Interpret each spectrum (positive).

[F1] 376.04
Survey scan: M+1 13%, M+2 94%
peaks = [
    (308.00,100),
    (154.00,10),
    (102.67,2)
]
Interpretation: Likely Prochloraz, CCCN(CCOc1c(Cl)cc(Cl)cc1Cl)C(=O)n1ccnc1 (C15H16Cl3N3O2, [M+H]+). This scan alone may not settle the call. Estimated probability 0.88. It comes off at 9.4 min. Energy setting: 35.
Possible structures for C15H16Cl3N3O2 [M+H]+ (probability): Prochloraz, CCCN(CCOc1c(Cl)cc(Cl)cc1Cl)C(=O)n1ccnc1, p=0.88; something else, p=0.12

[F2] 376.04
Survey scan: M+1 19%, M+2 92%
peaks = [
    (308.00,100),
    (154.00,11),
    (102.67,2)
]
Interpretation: Prochloraz, CCCN(CCOc1c(Cl)cc(Cl)cc1Cl)C(=O)n1ccnc1; C15H16Cl3N3O2, [M+H]+. No standard was run. This scan alone may not settle the call. Estimated probability 0.91. It comes off at 9.5 min. Energy setting: 35.
Possible structures for C15H16Cl3N3O2 [M+H]+ (probability): Prochloraz, CCCN(CCOc1c(Cl)cc(Cl)cc1Cl)C(=O)n1ccnc1, p=0.91; something else, p=0.09

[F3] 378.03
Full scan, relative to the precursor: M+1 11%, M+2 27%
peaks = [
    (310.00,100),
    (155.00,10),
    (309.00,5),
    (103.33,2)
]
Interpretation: Ion formula probably C15H17Cl3N3O2+. The selected precursor is its M+2 isotope peak. It comes off at 9.6 min. Energy setting: 35.

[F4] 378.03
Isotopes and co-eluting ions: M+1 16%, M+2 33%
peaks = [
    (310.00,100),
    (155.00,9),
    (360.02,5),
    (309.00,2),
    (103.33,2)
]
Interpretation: Ion formula probably C15H17Cl3N3O2+. The selected precursor is its M+2 isotope peak. It comes off at 11.7 min. Energy setting: 35.

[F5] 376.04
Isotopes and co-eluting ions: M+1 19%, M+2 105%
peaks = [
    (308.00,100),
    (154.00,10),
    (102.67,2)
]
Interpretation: Likely Prochloraz, CCCN(CCOc1c(Cl)cc(Cl)cc1Cl)C(=O)n1ccnc1 (C15H16Cl3N3O2, [M+H]+). This scan alone may not settle the call. Estimated probability 0.88. It comes off at 12.7 min. Energy setting: 35.
Possible structures for C15H16Cl3N3O2 [M+H]+ (probability): Prochloraz, CCCN(CCOc1c(Cl)cc(Cl)cc1Cl)C(=O)n1ccnc1, p=0.88; something else, p=0.12

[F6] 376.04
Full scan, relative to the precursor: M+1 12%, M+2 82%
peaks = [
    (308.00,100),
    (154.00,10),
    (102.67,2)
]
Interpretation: Likely Prochloraz, CCCN(CCOc1c(Cl)cc(Cl)cc1Cl)C(=O)n1ccnc1 (C15H16Cl3N3O2, [M+H]+). This scan alone may not settle the call. Estimated probability 0.88. It comes off at 12.8 min. Energy setting: 35.
Possible structures for C15H16Cl3N3O2 [M+H]+ (probability): Prochloraz, CCCN(CCOc1c(Cl)cc(Cl)cc1Cl)C(=O)n1ccnc1, p=0.88; something else, p=0.12

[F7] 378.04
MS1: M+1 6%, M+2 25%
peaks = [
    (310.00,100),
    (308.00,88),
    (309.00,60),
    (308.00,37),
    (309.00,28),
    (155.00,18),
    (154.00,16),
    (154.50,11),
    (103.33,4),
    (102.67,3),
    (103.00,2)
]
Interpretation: Ion formula C15H17Cl3N3O2+; adduct and structure open. The selected precursor is its M+2 isotope peak. It comes off at 12.9 min. Energy setting: 35.

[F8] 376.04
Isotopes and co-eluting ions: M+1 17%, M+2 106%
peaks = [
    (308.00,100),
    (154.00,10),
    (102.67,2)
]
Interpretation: Likely Prochloraz, CCCN(CCOc1c(Cl)cc(Cl)cc1Cl)C(=O)n1ccnc1 (C15H16Cl3N3O2, [M+H]+). This scan alone may not settle the call. Estimated probability 0.88. It comes off at 13.0 min. Energy setting: 35.
Possible structures for C15H16Cl3N3O2 [M+H]+ (probability): Prochloraz, CCCN(CCOc1c(Cl)cc(Cl)cc1Cl)C(=O)n1ccnc1, p=0.88; something else, p=0.12

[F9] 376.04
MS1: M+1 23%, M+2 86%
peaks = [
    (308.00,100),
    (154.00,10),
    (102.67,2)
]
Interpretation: Likely Prochloraz, CCCN(CCOc1c(Cl)cc(Cl)cc1Cl)C(=O)n1ccnc1 (C15H16Cl3N3O2, [M+H]+). Likely class: Phenol ethers. This scan alone may not settle the call. Estimated probability 0.88. It comes off at 13.1 min. Energy setting: 35.
Possible structures for C15H16Cl3N3O2 [M+H]+ (probability): Prochloraz, CCCN(CCOc1c(Cl)cc(Cl)cc1Cl)C(=O)n1ccnc1, p=0.88; something else, p=0.12

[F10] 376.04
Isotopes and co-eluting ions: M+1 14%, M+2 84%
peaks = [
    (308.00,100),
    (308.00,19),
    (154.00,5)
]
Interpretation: Likely Prochloraz, CCCN(CCOc1c(Cl)cc(Cl)cc1Cl)C(=O)n1ccnc1 (C15H16Cl3N3O2, [M+H]+). This scan alone may not settle the call. Estimated probability 0.88. It comes off at 13.2 min. Energy setting: 35.
Possible structures for C15H16Cl3N3O2 [M+H]+ (probability): Prochloraz, CCCN(CCOc1c(Cl)cc(Cl)cc1Cl)C(=O)n1ccnc1, p=0.88; something else, p=0.12

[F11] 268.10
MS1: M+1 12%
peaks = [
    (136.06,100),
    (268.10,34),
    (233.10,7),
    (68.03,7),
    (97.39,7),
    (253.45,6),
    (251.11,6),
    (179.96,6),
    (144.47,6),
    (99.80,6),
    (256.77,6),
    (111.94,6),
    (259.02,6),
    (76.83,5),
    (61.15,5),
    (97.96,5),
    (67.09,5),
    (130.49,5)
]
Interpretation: Ion C10H14N5O4+, likely [M+H]+ of C10H13N5O4; structure open. This spectrum alone may not be enough to confirm it. Estimated probability 0.70. It comes off at 14.0 min. Energy setting: 35.
Possible structures for C10H13N5O4 [M+H]+ (probability): Adenosine, Nc1ncnc2c1ncn2C1OC(CO)C(O)C1O, p=0.28; something else, p=0.72

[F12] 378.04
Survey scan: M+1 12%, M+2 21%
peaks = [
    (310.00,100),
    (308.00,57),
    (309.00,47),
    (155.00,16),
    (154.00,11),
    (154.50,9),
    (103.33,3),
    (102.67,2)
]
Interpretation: Ion formula probably C15H17Cl3N3O2+. The selected precursor is its M+2 isotope peak. It comes off at 14.5 min. Energy setting: 35.

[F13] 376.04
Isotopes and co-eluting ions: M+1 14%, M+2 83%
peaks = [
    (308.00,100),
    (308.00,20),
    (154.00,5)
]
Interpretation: Prochloraz, CCCN(CCOc1c(Cl)cc(Cl)cc1Cl)C(=O)n1ccnc1; C15H16Cl3N3O2, [M+H]+. No standard was run. This scan alone may not settle the call. Estimated probability 0.91. It comes off at 15.1 min. Energy setting: 35.
Possible structures for C15H16Cl3N3O2 [M+H]+ (probability): Prochloraz, CCCN(CCOc1c(Cl)cc(Cl)cc1Cl)C(=O)n1ccnc1, p=0.91; something else, p=0.09

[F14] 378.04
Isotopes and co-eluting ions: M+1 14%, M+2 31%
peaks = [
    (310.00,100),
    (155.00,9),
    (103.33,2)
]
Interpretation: Ion formula probably C15H17Cl3N3O2+. The selected precursor is its M+2 isotope peak. It comes off at 15.2 min. Energy setting: 35.

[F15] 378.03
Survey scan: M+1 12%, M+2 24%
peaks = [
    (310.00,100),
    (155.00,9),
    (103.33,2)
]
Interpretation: Ion formula probably C15H17Cl3N3O2+. The selected precursor is its M+2 isotope peak. It comes off at 15.3 min. Energy setting: 35.

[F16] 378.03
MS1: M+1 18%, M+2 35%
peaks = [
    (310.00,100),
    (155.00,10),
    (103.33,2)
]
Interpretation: Ion formula probably C15H17Cl3N3O2+. The selected precursor is its M+2 isotope peak. It comes off at 15.5 min. Energy setting: 35.

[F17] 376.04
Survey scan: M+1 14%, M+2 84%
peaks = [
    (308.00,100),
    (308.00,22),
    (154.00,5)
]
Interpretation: Prochloraz, CCCN(CCOc1c(Cl)cc(Cl)cc1Cl)C(=O)n1ccnc1; C15H16Cl3N3O2, [M+H]+. No standard was run. This scan alone may not settle the call. Estimated probability 0.91. It comes off at 15.8 min. Energy setting: 35.
Possible structures for C15H16Cl3N3O2 [M+H]+ (probability): Prochloraz, CCCN(CCOc1c(Cl)cc(Cl)cc1Cl)C(=O)n1ccnc1, p=0.91; something else, p=0.09

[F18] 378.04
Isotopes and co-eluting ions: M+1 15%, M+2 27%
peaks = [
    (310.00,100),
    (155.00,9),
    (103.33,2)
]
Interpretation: Ion formula probably C15H17Cl3N3O2+. The selected precursor is its M+2 isotope peak. It comes off at 15.8 min. Energy setting: 35.

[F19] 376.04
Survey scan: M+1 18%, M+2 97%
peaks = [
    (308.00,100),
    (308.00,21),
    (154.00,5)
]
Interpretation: Prochloraz, CCCN(CCOc1c(Cl)cc(Cl)cc1Cl)C(=O)n1ccnc1; C15H16Cl3N3O2, [M+H]+. No standard was run. This scan alone may not settle the call. Estimated probability 0.91. It comes off at 16.3 min. Energy setting: 35.
Possible structures for C15H16Cl3N3O2 [M+H]+ (probability): Prochloraz, CCCN(CCOc1c(Cl)cc(Cl)cc1Cl)C(=O)n1ccnc1, p=0.91; something else, p=0.09

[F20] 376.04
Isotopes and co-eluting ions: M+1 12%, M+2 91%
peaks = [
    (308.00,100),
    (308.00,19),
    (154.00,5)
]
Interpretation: Prochloraz, CCCN(CCOc1c(Cl)cc(Cl)cc1Cl)C(=O)n1ccnc1; C15H16Cl3N3O2, [M+H]+. No standard was run. This scan alone may not settle the call. Estimated probability 0.91. It comes off at 16.7 min. Energy setting: 35.
Possible structures for C15H16Cl3N3O2 [M+H]+ (probability): Prochloraz, CCCN(CCOc1c(Cl)cc(Cl)cc1Cl)C(=O)n1ccnc1, p=0.91; something else, p=0.09

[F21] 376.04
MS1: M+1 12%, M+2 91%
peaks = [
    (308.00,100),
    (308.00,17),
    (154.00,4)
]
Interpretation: Prochloraz, CCCN(CCOc1c(Cl)cc(Cl)cc1Cl)C(=O)n1ccnc1; C15H16Cl3N3O2, [M+H]+. No standard was run. This scan alone may not settle the call. Estimated probability 0.91. It comes off at 17.2 min. Energy setting: 35.
Possible structures for C15H16Cl3N3O2 [M+H]+ (probability): Prochloraz, CCCN(CCOc1c(Cl)cc(Cl)cc1Cl)C(=O)n1ccnc1, p=0.91; something else, p=0.09

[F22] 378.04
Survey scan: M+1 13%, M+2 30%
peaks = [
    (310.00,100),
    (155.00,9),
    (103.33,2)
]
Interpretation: Ion formula probably C15H17Cl3N3O2+. The selected precursor is its M+2 isotope peak. It comes off at 17.2 min. Energy setting: 35.

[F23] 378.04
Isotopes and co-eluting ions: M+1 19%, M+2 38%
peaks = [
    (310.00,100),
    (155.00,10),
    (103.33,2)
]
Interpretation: Ion formula probably C15H17Cl3N3O2+. The selected precursor is its M+2 isotope peak. It comes off at 17.7 min. Energy setting: 35.

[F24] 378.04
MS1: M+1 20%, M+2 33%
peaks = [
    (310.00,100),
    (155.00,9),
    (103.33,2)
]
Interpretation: Ion formula probably C15H17Cl3N3O2+. The selected precursor is its M+2 isotope peak. It comes off at 17.8 min. Energy setting: 35.

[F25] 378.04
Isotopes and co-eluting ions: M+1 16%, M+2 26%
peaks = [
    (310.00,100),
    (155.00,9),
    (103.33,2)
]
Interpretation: Ion formula probably C15H17Cl3N3O2+. The selected precursor is its M+2 isotope peak. It comes off at 20.9 min. Energy setting: 35.

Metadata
Study organism: Lotus japonicus
Mass spectrometer: LTQ-FT (Thermo Fisher Scientific)
Run details: tissue: leaf; ecotype: MG-20; organism: Lotus japonicus
Project: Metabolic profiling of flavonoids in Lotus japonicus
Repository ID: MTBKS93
